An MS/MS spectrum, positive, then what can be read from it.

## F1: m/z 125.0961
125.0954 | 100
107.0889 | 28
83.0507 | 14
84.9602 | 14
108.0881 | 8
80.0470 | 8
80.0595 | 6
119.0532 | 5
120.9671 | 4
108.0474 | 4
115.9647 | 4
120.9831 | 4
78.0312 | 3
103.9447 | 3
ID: Composition C8H13O+; not identified further. Eluted at 2.4 min.

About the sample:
Organism or sample type: Homo sapiens
MS platform: maXis
Material: feces
Data set: Danone fermentation study
